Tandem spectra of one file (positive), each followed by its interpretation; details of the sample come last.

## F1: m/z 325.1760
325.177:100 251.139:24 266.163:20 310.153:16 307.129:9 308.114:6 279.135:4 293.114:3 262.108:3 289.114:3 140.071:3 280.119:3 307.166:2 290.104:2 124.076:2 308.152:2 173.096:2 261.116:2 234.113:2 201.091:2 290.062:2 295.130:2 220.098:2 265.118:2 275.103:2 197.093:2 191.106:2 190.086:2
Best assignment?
Ion formula probably C16H25N2O5+. Retention time: 198 s.
Peak assignments: 325.177 C16H25N2O5+ (precursor); 310.153 C15H22N2O5+•; 307.166 C16H23N2O4+ (H2O lost); 280.119 C14H18NO5+ (C2H7N lost); 279.135 C14H19N2O4+ (C2H6O lost); 266.163 C14H22N2O3+•; 265.118 C13H17N2O4+ (C3H8O lost); 262.108 C14H16NO4+ (C2H9NO lost); 251.139 C13H19N2O3+ (C3H6O2 lost); 234.113 C13H16NO3+ (C3H9NO2 lost); 220.098 C12H14NO3+ (C4H11NO2 lost); 201.091 C13H13O2+ (C3H12N2O3 lost); 197.093 C9H13N2O3+ (C7H12O2 lost); 191.106 C12H15O2+ (C4H10N2O3 lost); 190.086 C11H12NO2+ (C5H13NO3 lost); 173.096 C12H13O+ (C4H12N2O4 lost); 140.071 C7H10NO2+ (C9H15NO3 lost); 124.076 C7H10NO+

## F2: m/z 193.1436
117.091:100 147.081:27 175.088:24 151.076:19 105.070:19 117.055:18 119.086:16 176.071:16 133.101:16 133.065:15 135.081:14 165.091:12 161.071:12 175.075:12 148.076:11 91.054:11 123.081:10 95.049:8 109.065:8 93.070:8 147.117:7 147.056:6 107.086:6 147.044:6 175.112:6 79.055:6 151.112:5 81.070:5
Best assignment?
Ion C9H21O4+, likely [M+H]+ of C9H20O4; structure open. Retention time: 200 s.

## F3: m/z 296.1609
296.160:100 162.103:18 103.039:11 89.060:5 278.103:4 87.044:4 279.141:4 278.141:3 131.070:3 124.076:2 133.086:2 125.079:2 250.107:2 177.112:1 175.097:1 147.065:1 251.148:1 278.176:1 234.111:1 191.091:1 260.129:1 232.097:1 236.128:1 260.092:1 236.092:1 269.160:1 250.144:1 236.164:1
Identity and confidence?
Ion formula probably C14H22N3O4+. Another ion of the same compound would help confirm this. Retention time: 201 s.
Peak assignments: 296.160 C14H22N3O4+ (precursor); 250.107 C13H16NO4+ (CH6N2 lost); 236.128 C13H18NO3+ (CH4N2O lost); 236.092 C12H14NO4+ (C2H8N2 lost); 232.097 C13H14NO3+ (CH8N2O lost); 175.097 C8H15O4+ (C6H7N3 lost); 162.103 C9H12N3+ (C5H10O4 lost); 147.065 C6H11O4+ (C8H11N3 lost); 131.070 C6H11O3+ (C8H11N3O lost); 124.076 C7H10NO+ (C7H12N2O3 lost); 103.039 C4H7O3+ (C10H15N3O lost); 87.044 C4H7O2+

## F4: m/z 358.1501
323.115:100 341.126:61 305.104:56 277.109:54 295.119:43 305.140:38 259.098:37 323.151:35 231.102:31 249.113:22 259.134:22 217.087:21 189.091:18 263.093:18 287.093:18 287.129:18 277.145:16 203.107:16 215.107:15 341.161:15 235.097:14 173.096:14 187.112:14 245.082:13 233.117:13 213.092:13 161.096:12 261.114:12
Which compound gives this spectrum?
Ion C16H24NO8+, likely [M+NH4]+ of C16H20O8; structure open. Retention time: 206 s.

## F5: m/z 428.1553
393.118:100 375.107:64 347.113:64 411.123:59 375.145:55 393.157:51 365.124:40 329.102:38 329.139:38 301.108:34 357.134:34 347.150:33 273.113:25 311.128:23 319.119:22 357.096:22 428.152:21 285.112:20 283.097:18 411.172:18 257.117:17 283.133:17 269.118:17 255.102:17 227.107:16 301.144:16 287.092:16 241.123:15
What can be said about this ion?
Ion C19H26NO10+, likely [M+NH4]+ of C19H22O10; structure open. Retention time: 206 s.
Peak assignments: 428.152 C19H26NO10+ (precursor); 393.118 C19H21O9+ (H2O + NH3 lost); 375.107 C19H19O8+ (2 H2O + NH3 lost); 365.124 C18H21O8+ (CH5NO2 lost); 357.096 C19H17O7+ (H9NO3 lost); 347.113 C18H19O7+ (CH7NO3 lost); 329.102 C18H17O6+ (CH9NO4 lost); 319.119 C17H19O6+ (C2H7NO4 lost); 301.144 C18H21O4+ (CH5NO6 lost); 301.108 C17H17O5+ (C2H9NO5 lost); 287.092 C16H15O5+ (C3H11NO5 lost); 285.112 C17H17O4+ (C2H9NO6 lost); 283.133 C18H19O3+ (CH7NO7 lost); 283.097 C17H15O4+ (C2H11NO6 lost); 273.113 C16H17O4+ (C3H9NO6 lost); 269.118 C17H17O3+ (C2H9NO7 lost); 257.117 C16H17O3+ (C3H9NO7 lost); 255.102 C16H15O3+ (C3H11NO7 lost); 241.123 C16H17O2+ (C3H9NO8 lost); 227.107 C15H15O2+

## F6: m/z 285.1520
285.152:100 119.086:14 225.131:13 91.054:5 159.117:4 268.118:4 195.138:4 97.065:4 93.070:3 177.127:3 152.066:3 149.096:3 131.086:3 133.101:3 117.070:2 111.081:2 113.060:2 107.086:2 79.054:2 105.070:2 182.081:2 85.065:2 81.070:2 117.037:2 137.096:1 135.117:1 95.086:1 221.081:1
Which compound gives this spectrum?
Ion formula probably C15H25O3S+. Retention time: 207 s.
Peak assignments: 285.152 C15H25O3S+ (precursor); 225.131 C13H21OS+ (C2H4O2 lost); 195.138 C12H19O2+ (C3H6OS lost); 177.127 C12H17O+ (C3H8O2S lost); 159.117 C12H15+ (C3H10O3S lost); 152.066 C9H12S+•; 149.096 C10H13O+ (C5H12O2S lost); 137.096 C9H13O+ (C6H12O2S lost); 135.117 C10H15+ (C5H10O3S lost); 133.101 C10H13+ (C5H12O3S lost); 131.086 C10H11+ (C5H14O3S lost); 119.086 C9H11+ (C6H14O3S lost); 117.070 C9H9+ (C6H16O3S lost); 117.037 C5H9OS+ (C10H16O2 lost); 113.060 C6H9O2+ (C9H16OS lost); 111.081 C7H11O+ (C8H14O2S lost); 107.086 C8H11+ (C7H14O3S lost); 105.070 C8H9+ (C7H16O3S lost); 97.065 C6H9O+ (C9H16O2S lost); 95.086 C7H11+ (C8H14O3S lost); 93.070 C7H9+ (C8H16O3S lost); 91.054 C7H7+ (C8H18O3S lost); 85.065 C5H9O+; 81.070 C6H9+; 79.054 C6H7+

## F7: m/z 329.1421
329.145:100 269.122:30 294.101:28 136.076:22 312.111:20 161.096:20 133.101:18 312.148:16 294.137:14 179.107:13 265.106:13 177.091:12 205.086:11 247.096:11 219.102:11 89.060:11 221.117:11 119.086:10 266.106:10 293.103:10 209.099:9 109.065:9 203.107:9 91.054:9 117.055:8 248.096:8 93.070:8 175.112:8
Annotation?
Losses from the precursor: C2H4O2 to 269.122. Small ions: 136.076 C8H10NO+, 133.101 C10H13+, 119.086 C9H11+, 117.055 C5H9O3+, 109.065 C7H9O+, 93.070 C7H9+, 91.054 C7H7+, 89.060 C4H9O2+. Possible markers: 136.076 (tyrosine immonium), 91.054 (benzyl or tropylium), 89.060 (polyethylene glycol unit). Retention time: 208 s.

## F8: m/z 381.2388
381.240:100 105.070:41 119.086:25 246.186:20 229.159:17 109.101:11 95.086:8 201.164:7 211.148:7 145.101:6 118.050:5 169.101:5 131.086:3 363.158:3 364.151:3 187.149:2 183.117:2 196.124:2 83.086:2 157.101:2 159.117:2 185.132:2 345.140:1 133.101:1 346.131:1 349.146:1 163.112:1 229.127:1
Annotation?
Tentative formulas, best first: C20H33N2O5+, score 0.61. Under C20H33N2O5+: assigned ions: 246.186 C16H24NO+, 229.159 C16H21O+, 201.164 C15H21+, 187.149 C14H19+, 183.117 C14H15+, 169.101 C13H13+, 157.101 C12H13+, 145.101 C11H13+, 131.086 C10H11+, 119.086 C9H11+, 118.050 C4H8NO3+, 109.101 C8H13+, 105.070 C8H9+, 95.086 C7H11+, 83.086 C6H11+. Retention time: 211 s.

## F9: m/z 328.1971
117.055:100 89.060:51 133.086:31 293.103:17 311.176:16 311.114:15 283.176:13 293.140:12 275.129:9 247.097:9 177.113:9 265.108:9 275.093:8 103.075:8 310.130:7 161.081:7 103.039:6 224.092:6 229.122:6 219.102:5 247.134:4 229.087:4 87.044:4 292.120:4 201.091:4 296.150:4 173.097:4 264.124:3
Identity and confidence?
Tentatively COC(=O)COCCOCCOCCOCCOCCO or a related isomer (C13H26O8, [M+NH4]+). Retention time: 212 s.
Ranked candidates for C13H26O8 [M+NH4]+: COC(=O)COCCOCCOCCOCCOCCO: 0.24; none of these: 0.76
Peak assignments: 283.176 C12H27O7+ (CH3NO lost); 177.113 C8H17O4+ (C5H13NO4 lost); 161.081 C7H13O4+ (C6H17NO4 lost); 133.086 C6H13O3+ (C7H17NO5 lost); 117.055 C5H9O3+; 103.075 C5H11O2+; 103.039 C4H7O3+; 89.060 C4H9O2+

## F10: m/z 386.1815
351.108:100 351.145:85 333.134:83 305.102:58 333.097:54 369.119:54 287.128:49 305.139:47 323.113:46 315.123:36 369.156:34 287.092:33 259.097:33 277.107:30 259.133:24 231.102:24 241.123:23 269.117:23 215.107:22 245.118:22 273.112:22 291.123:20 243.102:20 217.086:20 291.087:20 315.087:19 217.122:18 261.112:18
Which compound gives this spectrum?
Ion C18H28NO8+, likely [M+NH4]+ of C18H24O8; structure open. Retention time: 212 s.
Peak assignments: 369.156 C18H25O8+ (NH3 lost); 351.145 C18H23O7+ (H2O + NH3 lost); 333.134 C18H21O6+ (2 H2O + NH3 lost); 323.113 C16H19O7+ (C2H9NO lost); 315.123 C18H19O5+ (H9NO3 lost); 305.139 C17H21O5+ (CH7NO3 lost); 305.102 C16H17O6+ (C2H11NO2 lost); 291.123 C16H19O5+ (C2H9NO3 lost); 291.087 C15H15O6+ (C3H13NO2 lost); 287.128 C17H19O4+ (CH9NO4 lost); 287.092 C16H15O5+ (C2H13NO3 lost); 277.107 C15H17O5+ (C3H11NO3 lost); 273.112 C16H17O4+ (C2H11NO4 lost); 269.117 C17H17O3+ (CH11NO5 lost); 261.112 C15H17O4+ (C3H11NO4 lost); 259.133 C16H19O3+ (C2H9NO5 lost); 259.097 C15H15O4+ (C3H13NO4 lost); 245.118 C15H17O3+ (C3H11NO5 lost); 243.102 C15H15O3+ (C3H13NO5 lost); 241.123 C16H17O2+ (C2H11NO6 lost); 217.122 C14H17O2+ (C4H11NO6 lost)

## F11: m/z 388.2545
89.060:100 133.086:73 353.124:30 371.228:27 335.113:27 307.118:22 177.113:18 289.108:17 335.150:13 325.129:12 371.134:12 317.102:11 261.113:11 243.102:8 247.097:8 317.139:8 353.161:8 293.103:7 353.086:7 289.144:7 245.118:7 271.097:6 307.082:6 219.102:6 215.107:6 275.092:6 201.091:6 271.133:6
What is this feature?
Tentatively Octaethylene glycol, OCCOCCOCCOCCOCCOCCOCCOCCO (C16H34O9, [M+NH4]+). Likely class: Organooxygen compounds. Retention time: 213 s.
Ranked candidates for C16H34O9 [M+NH4]+: Octaethylene glycol, OCCOCCOCCOCCOCCOCCOCCOCCO: 0.60; none of these: 0.40
Peak assignments: 371.228 C16H35O9+ (NH3 lost); 201.091 C13H13O2+ (C3H25NO7 lost); 177.113 C8H17O4+; 133.086 C6H13O3+; 89.060 C4H9O2+

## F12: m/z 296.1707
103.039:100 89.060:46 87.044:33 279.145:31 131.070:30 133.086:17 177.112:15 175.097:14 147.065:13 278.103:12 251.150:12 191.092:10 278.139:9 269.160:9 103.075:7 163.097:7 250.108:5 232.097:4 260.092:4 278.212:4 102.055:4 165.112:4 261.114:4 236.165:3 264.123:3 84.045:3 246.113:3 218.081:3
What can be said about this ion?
Tentatively 1,4,7,10,13,16-hexaoxacyclooctadecan-2-one, O=C1COCCOCCOCCOCCOCCO1 (C12H22O7, [M+NH4]+). Retention time: 214 s.
Ranked candidates for C12H22O7 [M+NH4]+: 1,4,7,10,13,16-hexaoxacyclooctadecan-2-one, O=C1COCCOCCOCCOCCOCCO1: 0.65; none of these: 0.35
Peak assignments: 269.160 C11H25O7+ (HCN lost); 251.150 C11H23O6+ (CH3NO lost); 191.092 C8H15O5+ (C4H11NO2 lost); 177.112 C8H17O4+ (C4H9NO3 lost); 175.097 C8H15O4+ (C4H11NO3 lost); 163.097 C7H15O4+ (C5H11NO3 lost); 147.065 C6H11O4+ (C6H15NO3 lost); 133.086 C6H13O3+ (C6H13NO4 lost); 131.070 C6H11O3+ (C6H15NO4 lost); 103.075 C5H11O2+ (C7H15NO5 lost); 103.039 C4H7O3+ (C8H19NO4 lost); 89.060 C4H9O2+; 87.044 C4H7O2+

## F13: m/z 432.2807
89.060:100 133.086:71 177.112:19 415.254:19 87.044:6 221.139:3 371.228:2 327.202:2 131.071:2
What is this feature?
Likely Nonaethylene glycol, OCCOCCOCCOCCOCCOCCOCCOCCOCCO (C18H38O10, [M+NH4]+). Likely class: Organooxygen compounds. Retention time: 215 s.
Ranked candidates for C18H38O10 [M+NH4]+: Nonaethylene glycol, OCCOCCOCCOCCOCCOCCOCCOCCOCCO: 0.88; none of these: 0.12
Peak assignments: 415.254 C18H39O10+ (NH3 lost); 177.112 C8H17O4+ (piece *CCOCCOCCOCCO); 133.086 C6H13O3+ (piece *CCOCCOCCO); 89.060 C4H9O2+ (piece *CCOCCO); 87.044 C4H7O2+

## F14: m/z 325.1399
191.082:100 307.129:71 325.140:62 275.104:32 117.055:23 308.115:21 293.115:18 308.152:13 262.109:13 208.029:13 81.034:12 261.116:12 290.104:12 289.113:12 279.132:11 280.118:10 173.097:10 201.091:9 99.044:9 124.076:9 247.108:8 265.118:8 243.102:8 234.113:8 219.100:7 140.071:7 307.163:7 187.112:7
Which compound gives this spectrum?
Likely Quinoxalinedione + 2Methyl +, Cc1cc2[nH]c(=O)c(=O)n(CC(O)C(O)C(O)CO)c2cc1C or a close isomer (C15H20N2O6, [M+H]+). Retention time: 218 s.
Ranked candidates for C15H20N2O6 [M+H]+: Quinoxalinedione + 2Methyl +, Cc1cc2[nH]c(=O)c(=O)n(CC(O)C(O)C(O)CO)c2cc1C: 0.27; none of these: 0.73
Peak assignments: 325.140 C15H21N2O6+ (precursor); 307.129 C15H19N2O5+ (H2O lost); 293.115 C14H17N2O5+ (CH4O lost); 280.118 C14H18NO5+ (CH3NO lost); 275.104 C14H15N2O4+ (CH6O2 lost); 262.109 C14H16NO4+ (CH5NO2 lost); 247.108 C13H15N2O3+ (C2H6O3 lost); 234.113 C13H16NO3+ (C2H5NO3 lost); 201.091 C13H13O2+ (C2H8N2O4 lost); 191.082 C10H11N2O2+ (C5H10O4 lost); 187.112 C13H15O+ (C2H6N2O5 lost); 173.097 C12H13O+ (C3H8N2O5 lost); 140.071 C7H10NO2+ (C8H11NO4 lost); 124.076 C7H10NO+; 117.055 C5H9O3+; 99.044 C5H7O2+; 81.034 C5H5O+

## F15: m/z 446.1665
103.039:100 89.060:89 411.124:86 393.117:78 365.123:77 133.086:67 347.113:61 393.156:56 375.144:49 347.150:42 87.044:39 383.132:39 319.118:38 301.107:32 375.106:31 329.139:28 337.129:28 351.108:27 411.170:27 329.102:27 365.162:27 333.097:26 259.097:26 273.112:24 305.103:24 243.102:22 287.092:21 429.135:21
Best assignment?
Ion C19H28NO11+, likely [M+NH4]+ of C19H24O11; structure open. Retention time: 223 s.
Peak assignments: 365.123 C18H21O8+ (CH7NO3 lost); 351.108 C17H19O8+ (C2H9NO3 lost); 347.113 C18H19O7+ (CH9NO4 lost); 337.129 C17H21O7+ (C2H7NO4 lost); 333.097 C17H17O7+ (C2H11NO4 lost); 329.102 C18H17O6+ (CH11NO5 lost); 319.118 C17H19O6+ (C2H9NO5 lost); 305.103 C16H17O6+ (C3H11NO5 lost); 301.107 C17H17O5+ (C2H11NO6 lost); 287.092 C16H15O5+ (C3H13NO6 lost); 273.112 C16H17O4+ (C3H11NO7 lost); 243.102 C15H15O3+; 133.086 C6H13O3+; 103.039 C4H7O3+; 89.060 C4H9O2+; 87.044 C4H7O2+

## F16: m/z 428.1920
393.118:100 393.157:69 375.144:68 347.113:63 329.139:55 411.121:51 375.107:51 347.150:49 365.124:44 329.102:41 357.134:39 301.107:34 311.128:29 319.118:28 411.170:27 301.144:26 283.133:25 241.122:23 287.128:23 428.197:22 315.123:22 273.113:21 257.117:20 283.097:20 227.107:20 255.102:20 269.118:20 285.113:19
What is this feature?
Ion C20H30NO9+, likely [M+NH4]+ of C20H26O9; structure open. Retention time: 225 s.
Peak assignments: 428.197 C20H30NO9+ (precursor); 375.144 C20H23O7+ (2 H2O + NH3 lost); 365.124 C18H21O8+ (C2H9NO lost); 357.134 C20H21O6+ (H9NO3 lost); 347.150 C19H23O6+ (CH7NO3 lost); 347.113 C18H19O7+ (C2H11NO2 lost); 329.139 C19H21O5+ (CH9NO4 lost); 329.102 C18H17O6+ (C2H13NO3 lost); 319.118 C17H19O6+ (C3H11NO3 lost); 315.123 C18H19O5+ (C2H11NO4 lost); 311.128 C19H19O4+ (CH11NO5 lost); 301.144 C18H21O4+ (C2H9NO5 lost); 301.107 C17H17O5+ (C3H13NO4 lost); 287.128 C17H19O4+ (C3H11NO5 lost); 285.113 C17H17O4+ (C3H13NO5 lost); 283.133 C18H19O3+ (C2H11NO6 lost); 283.097 C17H15O4+ (C3H15NO5 lost); 269.118 C17H17O3+ (C3H13NO6 lost); 227.107 C15H15O2+

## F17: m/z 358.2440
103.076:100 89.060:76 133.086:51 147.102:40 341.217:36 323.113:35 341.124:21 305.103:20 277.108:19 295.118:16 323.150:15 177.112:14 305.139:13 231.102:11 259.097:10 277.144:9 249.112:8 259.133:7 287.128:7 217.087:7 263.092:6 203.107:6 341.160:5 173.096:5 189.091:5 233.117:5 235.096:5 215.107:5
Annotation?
Tentatively COCCOCCOCCOCCOCCOCCOCCO or a related isomer (C15H32O8, [M+NH4]+). Likely class: Organooxygen compounds. Retention time: 226 s.
Ranked candidates for C15H32O8 [M+NH4]+: COCCOCCOCCOCCOCCOCCOCCO: 0.40; none of these: 0.60
Peak assignments: 341.217 C15H33O8+ (NH3 lost); 189.091 C12H13O2+ (C3H23NO6 lost); 177.112 C8H17O4+ (C7H19NO4 lost); 173.096 C12H13O+ (C3H23NO7 lost); 147.102 C7H15O3+; 133.086 C6H13O3+; 103.076 C5H11O2+; 89.060 C4H9O2+

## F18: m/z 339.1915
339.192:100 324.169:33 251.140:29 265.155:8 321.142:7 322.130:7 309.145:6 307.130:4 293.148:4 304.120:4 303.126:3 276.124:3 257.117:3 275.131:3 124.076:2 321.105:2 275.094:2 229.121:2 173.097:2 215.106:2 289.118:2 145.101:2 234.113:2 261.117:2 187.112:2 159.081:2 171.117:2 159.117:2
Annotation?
Ion formula probably C17H27N2O5+. A better scan would help confirm this. Retention time: 231 s.
Peak assignments: 339.192 C17H27N2O5+ (precursor); 324.169 C16H24N2O5+•; 309.145 C15H21N2O5+ (C2H6 lost); 276.124 C15H18NO4+ (C2H9NO lost); 265.155 C14H21N2O3+ (C3H6O2 lost); 257.117 C16H17O3+ (CH10N2O2 lost); 251.140 C13H19N2O3+ (C4H8O2 lost); 234.113 C13H16NO3+ (C4H11NO2 lost); 187.112 C13H15O+ (C4H12N2O4 lost); 173.097 C12H13O+ (C5H14N2O4 lost); 171.117 C13H15+ (C4H12N2O5 lost); 159.117 C12H15+ (C5H12N2O5 lost); 159.081 C11H11O+ (C6H16N2O4 lost); 145.101 C11H13+ (C6H14N2O5 lost); 124.076 C7H10NO+

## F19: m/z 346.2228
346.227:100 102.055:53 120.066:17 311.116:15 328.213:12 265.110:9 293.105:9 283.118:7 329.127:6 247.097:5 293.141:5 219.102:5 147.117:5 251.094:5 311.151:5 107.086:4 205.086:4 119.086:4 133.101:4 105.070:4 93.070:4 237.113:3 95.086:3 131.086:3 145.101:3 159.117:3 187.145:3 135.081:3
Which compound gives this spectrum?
Losses from the precursor: H2O to 328.213. Tentative formulas, best first: C17H32NO6+, score 0.80. If right, neutral C17H31NO6, [M+H]+. Under C17H32NO6+: main product ions: 328.213 C17H30NO5+, 159.117 C12H15+, 147.117 C11H15+, 145.101 C11H13+, 135.081 C9H11O+, 133.101 C10H13+, 131.086 C10H11+, 120.066 C4H10NO3+, 119.086 C9H11+, 107.086 C8H11+, 105.070 C8H9+, 102.055 C4H8NO2+, 95.086 C7H11+, 93.070 C7H9+. Retention time: 233 s.

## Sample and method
Source given for the study: Ocean Environmental Samples
Acquired on: Q Exactive
Study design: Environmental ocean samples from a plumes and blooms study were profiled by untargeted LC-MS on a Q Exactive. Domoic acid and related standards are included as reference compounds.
This injection: method: Q Exactive LC-MS
Dataset: 220420 PlumesBlooms EnvMetabOrbi
